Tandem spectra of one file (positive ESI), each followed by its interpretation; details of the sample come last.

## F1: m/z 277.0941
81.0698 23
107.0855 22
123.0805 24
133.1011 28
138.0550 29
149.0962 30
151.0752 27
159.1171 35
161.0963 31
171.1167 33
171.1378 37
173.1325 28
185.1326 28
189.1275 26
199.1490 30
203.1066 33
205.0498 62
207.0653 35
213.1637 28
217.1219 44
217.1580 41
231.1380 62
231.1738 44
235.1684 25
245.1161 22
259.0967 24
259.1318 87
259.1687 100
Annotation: Low-mass fragments fit 107.0855 C8H11+, 81.0698 C6H9+. tR 963 s.

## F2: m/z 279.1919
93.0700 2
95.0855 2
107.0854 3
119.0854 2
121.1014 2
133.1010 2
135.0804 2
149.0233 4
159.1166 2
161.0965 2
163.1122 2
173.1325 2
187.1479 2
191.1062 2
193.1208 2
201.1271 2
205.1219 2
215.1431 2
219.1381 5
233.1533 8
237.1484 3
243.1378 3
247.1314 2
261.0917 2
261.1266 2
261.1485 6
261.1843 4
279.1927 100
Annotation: Low-mass fragments fit 95.0855 C7H11+. tR 991 s.

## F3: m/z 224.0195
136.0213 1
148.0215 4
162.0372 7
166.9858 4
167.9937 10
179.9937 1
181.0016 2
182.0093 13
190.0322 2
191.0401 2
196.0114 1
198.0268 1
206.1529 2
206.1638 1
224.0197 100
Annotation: [M+H]+ of C10H9NOS2, probably 1-(1,3-benzothiazol-2-ylsulfanyl)propan-2-one, CC(=O)CSc1nc2ccccc2s1. Likely class: Benzothiazoles. (p = 0.76). tR 992 s.
Assigned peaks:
224.0197: C10H10NOS2+ precursor
191.0401: C10H9NOS+•
190.0322: C10H8NOS+
182.0093: C8H8NS2+
181.0016: C8H7NS2+•
179.9937: C8H6NS2+
167.9937: C7H6NS2+ from *Sc1nc2ccccc2s1
166.9858: C7H5NS2+•
162.0372: C9H8NS+
148.0215: C8H6NS+
136.0213: C7H6NS+ from *c1nc2ccccc2s1
Possible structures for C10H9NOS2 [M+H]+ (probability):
1-(1,3-benzothiazol-2-ylsulfanyl)propan-2-one, CC(=O)CSc1nc2ccccc2s1 0.76
not listed 0.24

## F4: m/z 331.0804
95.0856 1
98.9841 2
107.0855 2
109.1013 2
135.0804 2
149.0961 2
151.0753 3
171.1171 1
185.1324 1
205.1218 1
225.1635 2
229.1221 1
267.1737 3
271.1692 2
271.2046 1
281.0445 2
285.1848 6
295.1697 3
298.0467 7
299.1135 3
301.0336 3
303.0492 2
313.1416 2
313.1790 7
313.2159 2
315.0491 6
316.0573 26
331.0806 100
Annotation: Ion formula probably C17H15O7+. Likely class: Flavonoids. (p = 0.86). tR 999 s.
Assigned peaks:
331.0806: C17H15O7+ precursor
316.0573: C16H12O7+•
315.0491: C16H11O7+
303.0492: C15H11O7+
301.0336: C15H9O7+
298.0467: C16H10O6+•
281.0445: C16H9O5+
151.0753: C9H11O2+
135.0804: C9H11O+

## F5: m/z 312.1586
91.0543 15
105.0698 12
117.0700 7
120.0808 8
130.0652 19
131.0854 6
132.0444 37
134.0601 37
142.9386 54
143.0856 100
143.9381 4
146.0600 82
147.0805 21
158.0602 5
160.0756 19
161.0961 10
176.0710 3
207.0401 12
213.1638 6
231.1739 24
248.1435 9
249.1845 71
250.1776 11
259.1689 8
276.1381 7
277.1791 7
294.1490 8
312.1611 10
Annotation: Likely formula C19H21NO3 ([M+H]+, ion C19H22NO3+). (p = 0.83). tR 1015 s.
Assigned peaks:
312.1611: C19H22NO3+ precursor
294.1490: C19H20NO2+
276.1381: C19H18NO+
248.1435: C18H18N+
213.1638: C16H21+
161.0961: C11H13O+
160.0756: C10H10NO+
158.0602: C10H8NO+
147.0805: C10H11O+
146.0600: C9H8NO+
143.0856: C11H11+
134.0601: C8H8NO+
132.0444: C8H6NO+
131.0854: C10H11+
130.0652: C9H8N+
120.0808: C8H10N+
117.0700: C9H9+
105.0698: C8H9+
91.0543: C7H7+

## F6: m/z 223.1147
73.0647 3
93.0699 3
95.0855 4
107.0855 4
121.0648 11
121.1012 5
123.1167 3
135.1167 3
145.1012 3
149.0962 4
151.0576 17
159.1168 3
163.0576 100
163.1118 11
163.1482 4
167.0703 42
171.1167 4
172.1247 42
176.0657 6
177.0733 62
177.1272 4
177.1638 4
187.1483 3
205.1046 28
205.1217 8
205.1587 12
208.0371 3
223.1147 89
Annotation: Likely formula C13H18OS ([M+H]+, ion C13H19OS+). (p = 0.87). tR 1025 s.
Assigned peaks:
223.1147: C13H19OS+ precursor
205.1046: C13H17S+
177.0733: C11H13S+
172.1247: C13H16+•
163.1118: C11H15O+
163.0576: C10H11S+
151.0576: C9H11S+
149.0962: C10H13O+
121.1012: C9H13+
121.0648: C8H9O+
95.0855: C7H11+

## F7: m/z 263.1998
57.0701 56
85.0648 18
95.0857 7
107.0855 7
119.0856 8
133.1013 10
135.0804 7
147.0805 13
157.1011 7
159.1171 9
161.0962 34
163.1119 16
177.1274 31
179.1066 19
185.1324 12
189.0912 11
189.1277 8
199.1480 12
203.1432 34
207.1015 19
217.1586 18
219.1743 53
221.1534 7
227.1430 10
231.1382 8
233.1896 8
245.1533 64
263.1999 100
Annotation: Composition C17H27O2+; not identified further. Likely class: Benzene and substituted derivatives. (p = 0.98). tR 1038 s.
Assigned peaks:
263.1999: C17H27O2+ precursor
233.1896: C16H25O+
221.1534: C14H21O2+
219.1743: C15H23O+
217.1586: C15H21O+
203.1432: C14H19O+
199.1480: C15H19+
189.1277: C13H17O+
185.1324: C14H17+
179.1066: C11H15O2+
177.1274: C12H17O+
163.1119: C11H15O+
161.0962: C11H13O+
159.1171: C12H15+
147.0805: C10H11O+
135.0804: C9H11O+
133.1013: C10H13+
119.0856: C9H11+
107.0855: C8H11+
95.0857: C7H11+
85.0648: C5H9O+
57.0701: C4H9+

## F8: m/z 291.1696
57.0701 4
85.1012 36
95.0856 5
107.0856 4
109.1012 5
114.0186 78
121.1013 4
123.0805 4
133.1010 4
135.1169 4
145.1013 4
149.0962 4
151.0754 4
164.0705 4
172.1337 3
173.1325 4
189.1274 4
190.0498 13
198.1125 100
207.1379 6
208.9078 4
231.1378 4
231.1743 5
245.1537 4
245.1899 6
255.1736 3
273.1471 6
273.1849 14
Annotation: Ion formula probably C16H23N2O3+. (p = 0.59). tR 1042 s.
Assigned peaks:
231.1378: C15H19O2+
207.1379: C13H19O2+
198.1125: C10H16NO3+
190.0498: C10H8NO3+
135.1169: C10H15+
114.0186: C4H4NO3+
109.1012: C8H13+
107.0856: C8H11+
95.0856: C7H11+
85.1012: C6H13+

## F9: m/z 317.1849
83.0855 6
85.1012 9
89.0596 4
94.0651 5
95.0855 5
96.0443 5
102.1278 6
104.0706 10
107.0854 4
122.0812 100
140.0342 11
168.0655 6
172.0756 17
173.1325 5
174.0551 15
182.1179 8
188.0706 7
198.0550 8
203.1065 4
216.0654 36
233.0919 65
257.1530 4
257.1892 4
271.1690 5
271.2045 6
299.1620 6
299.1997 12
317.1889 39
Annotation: Candidate ion formulas, none certain: C18H25N2O3+, score 0.16. Low-mass fragments fit 140.0342 C6H6NO3+, 122.0812 C4H12NO3+, 104.0706 C4H10NO2+, 102.1278 C6H16N+, 94.0651 C6H8N+, 85.1012 C6H13+, 83.0855 C6H11+. tR 1043 s.

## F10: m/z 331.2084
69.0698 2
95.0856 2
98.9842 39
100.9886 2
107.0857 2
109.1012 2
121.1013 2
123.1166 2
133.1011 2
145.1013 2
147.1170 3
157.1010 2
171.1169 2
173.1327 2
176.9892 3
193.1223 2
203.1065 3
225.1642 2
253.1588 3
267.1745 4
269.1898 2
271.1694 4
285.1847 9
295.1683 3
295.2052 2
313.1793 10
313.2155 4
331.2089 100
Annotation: Low-mass fragments fit 171.1169 C13H15+, 157.1010 C12H13+, 147.1170 C11H15+, 121.1013 C9H13+, 107.0857 C8H11+, 95.0856 C7H11+. tR 1054 s.

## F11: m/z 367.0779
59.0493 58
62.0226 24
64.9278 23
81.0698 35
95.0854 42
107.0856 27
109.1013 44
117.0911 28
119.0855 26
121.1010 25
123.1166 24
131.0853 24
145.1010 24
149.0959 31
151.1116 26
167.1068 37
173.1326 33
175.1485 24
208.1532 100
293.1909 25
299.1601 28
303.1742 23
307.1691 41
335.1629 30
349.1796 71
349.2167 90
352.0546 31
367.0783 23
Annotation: Ion formula probably C18H16NaO7+. This ion alone may not settle the call. tR 1096 s.

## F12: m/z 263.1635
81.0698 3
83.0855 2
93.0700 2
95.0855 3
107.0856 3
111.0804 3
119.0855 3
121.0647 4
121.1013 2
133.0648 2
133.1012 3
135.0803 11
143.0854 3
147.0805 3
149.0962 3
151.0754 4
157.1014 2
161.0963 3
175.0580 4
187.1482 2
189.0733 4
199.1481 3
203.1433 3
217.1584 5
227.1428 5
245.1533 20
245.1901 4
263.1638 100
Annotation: [M+H-H2O]+ of C16H24O4, probably CC1CCCC=CC2CC(O)CC2C(O)C=CC(=O)O1. (p = 0.78). tR 1113 s.
Assigned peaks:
263.1638: C16H23O3+ precursor
245.1533: C16H21O2+
227.1428: C16H19O+
217.1584: C15H21O+
203.1433: C14H19O+
199.1481: C15H19+
187.1482: C14H19+
161.0963: C11H13O+
157.1014: C12H13+
151.0754: C9H11O2+
149.0962: C10H13O+
147.0805: C10H11O+
143.0854: C11H11+
135.0803: C9H11O+
133.1012: C10H13+
133.0648: C9H9O+
121.1013: C9H13+
121.0647: C8H9O+
119.0855: C9H11+
111.0804: C7H11O+
107.0856: C8H11+
95.0855: C7H11+
93.0700: C7H9+
83.0855: C6H11+
81.0698: C6H9+
Possible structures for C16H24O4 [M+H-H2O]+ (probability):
CC1CCCC=CC2CC(O)CC2C(O)C=CC(=O)O1 0.78
not listed 0.22

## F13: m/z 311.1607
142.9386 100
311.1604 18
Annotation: Ion formula probably C18H24NaO3+. This ion alone may not settle the call. Some main peaks are unassigned, so the spectrum may be mixed. tR 1131 s.

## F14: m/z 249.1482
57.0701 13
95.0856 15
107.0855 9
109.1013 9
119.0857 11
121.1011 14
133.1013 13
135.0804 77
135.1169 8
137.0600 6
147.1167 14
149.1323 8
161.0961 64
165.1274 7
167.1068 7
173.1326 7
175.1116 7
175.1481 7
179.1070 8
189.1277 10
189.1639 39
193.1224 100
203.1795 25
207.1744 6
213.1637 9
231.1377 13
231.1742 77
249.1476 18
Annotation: Likely formula C15H20O3 ([M+H]+, ion C15H21O3+). (p = 0.84). tR 1136 s.
Assigned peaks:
249.1476: C15H21O3+ precursor
231.1377: C15H19O2+
193.1224: C12H17O2+
189.1277: C13H17O+
179.1070: C11H15O2+
175.1481: C13H19+
175.1116: C12H15O+
173.1326: C13H17+
167.1068: C10H15O2+
165.1274: C11H17O+
161.0961: C11H13O+
149.1323: C11H17+
147.1167: C11H15+
137.0600: C8H9O2+
135.1169: C10H15+
135.0804: C9H11O+
133.1013: C10H13+
121.1011: C9H13+
119.0857: C9H11+
109.1013: C8H13+
107.0855: C8H11+
95.0856: C7H11+
57.0701: C4H9+

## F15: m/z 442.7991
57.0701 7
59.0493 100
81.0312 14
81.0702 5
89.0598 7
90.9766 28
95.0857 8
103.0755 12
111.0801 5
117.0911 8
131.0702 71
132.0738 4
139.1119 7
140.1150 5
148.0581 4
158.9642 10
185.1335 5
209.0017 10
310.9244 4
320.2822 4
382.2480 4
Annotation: Low-mass fragments fit 95.0857 C7H11+, 89.0598 C4H9O2+, 59.0493 C3H7O+, 57.0701 C4H9+. tR 1165 s.

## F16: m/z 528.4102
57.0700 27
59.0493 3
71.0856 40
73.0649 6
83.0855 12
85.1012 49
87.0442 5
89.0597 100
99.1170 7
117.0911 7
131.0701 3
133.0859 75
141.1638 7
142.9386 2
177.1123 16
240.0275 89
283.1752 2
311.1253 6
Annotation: Tentatively CCCCCCCCCCOCCOCCOCCOCCOCCOCCOCCOCCO or a related isomer (C26H54O9, [M+NH4]+). Likely class: Organooxygen compounds. (p = 0.69). tR 1168 s.
Assigned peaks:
177.1123: C8H17O4+
141.1638: C10H21+
133.0859: C6H13O3+
117.0911: C6H13O2+
99.1170: C7H15+
89.0597: C4H9O2+
87.0442: C4H7O2+
85.1012: C6H13+
83.0855: C6H11+
73.0649: C4H9O+
71.0856: C5H11+
57.0700: C4H9+
Possible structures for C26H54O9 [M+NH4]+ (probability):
CCCCCCCCCCOCCOCCOCCOCCOCCOCCOCCOCCO 0.69
not listed 0.31

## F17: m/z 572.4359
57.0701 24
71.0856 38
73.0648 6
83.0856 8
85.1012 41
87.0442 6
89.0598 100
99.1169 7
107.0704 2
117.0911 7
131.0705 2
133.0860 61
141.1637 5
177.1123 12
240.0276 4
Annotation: Tentatively CCCCCCCCCCOCCOCCOCCOCCOCCOCCOCCOCCOCCO or a related isomer (C28H58O10, [M+NH4]+). Likely class: Organooxygen compounds. (p = 0.54). tR 1168 s.
Assigned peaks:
177.1123: C8H17O4+
141.1637: C10H21+
133.0860: C6H13O3+
117.0911: C6H13O2+
99.1169: C7H15+
89.0598: C4H9O2+
87.0442: C4H7O2+
85.1012: C6H13+
83.0856: C6H11+
73.0648: C4H9O+
71.0856: C5H11+
57.0701: C4H9+
Possible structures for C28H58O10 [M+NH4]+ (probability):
CCCCCCCCCCOCCOCCOCCOCCOCCOCCOCCOCCOCCO 0.54
CC(C)CCCCCCCOCCOCCOCCOCCOCCOCCOCCOCCOCCO 0.04
not listed 0.42

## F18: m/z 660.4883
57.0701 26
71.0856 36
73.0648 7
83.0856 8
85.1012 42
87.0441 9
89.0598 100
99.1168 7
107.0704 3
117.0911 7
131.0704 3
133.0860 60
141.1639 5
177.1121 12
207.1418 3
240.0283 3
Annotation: Tentatively CCCCCCCCCCOCCOCCOCCOCCOCCOCCOCCOCCOCCOCCOCCO or a related isomer (C32H66O12, [M+NH4]+). Likely class: Organooxygen compounds. (p = 0.61). tR 1170 s.
Assigned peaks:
177.1121: C8H17O4+
141.1639: C10H21+
133.0860: C6H13O3+
117.0911: C6H13O2+
99.1168: C7H15+
89.0598: C4H9O2+
87.0441: C4H7O2+
85.1012: C6H13+
83.0856: C6H11+
73.0648: C4H9O+
71.0856: C5H11+
57.0701: C4H9+
Possible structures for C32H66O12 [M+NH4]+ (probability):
CCCCCCCCCCOCCOCCOCCOCCOCCOCCOCCOCCOCCOCCOCCO 0.61
not listed 0.39

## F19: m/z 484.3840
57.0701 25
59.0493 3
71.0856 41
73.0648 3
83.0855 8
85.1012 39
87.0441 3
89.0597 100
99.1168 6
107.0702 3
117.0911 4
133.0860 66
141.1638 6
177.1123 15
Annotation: Tentatively CCCCCCCCCCOCCOCCOCCOCCOCCOCCOCCO or a related isomer (C24H50O8, [M+NH4]+). Likely class: Organooxygen compounds. (p = 0.67). tR 1170 s.
Assigned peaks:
177.1123: C8H17O4+
141.1638: C10H21+
133.0860: C6H13O3+
117.0911: C6H13O2+
99.1168: C7H15+
89.0597: C4H9O2+
85.1012: C6H13+
83.0855: C6H11+
71.0856: C5H11+
57.0701: C4H9+
Possible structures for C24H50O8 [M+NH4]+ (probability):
CCCCCCCCCCOCCOCCOCCOCCOCCOCCOCCO 0.67
not listed 0.33

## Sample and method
Instrument: Q Exactive HF
Preparation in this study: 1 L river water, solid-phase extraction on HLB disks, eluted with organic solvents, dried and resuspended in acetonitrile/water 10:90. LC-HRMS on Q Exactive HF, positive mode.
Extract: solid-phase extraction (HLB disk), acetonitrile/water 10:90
Material: river surface water
Setting: river, Luxembourg monitoring
Method: LC-HRMS Q Exactive HF, positive mode
Dataset: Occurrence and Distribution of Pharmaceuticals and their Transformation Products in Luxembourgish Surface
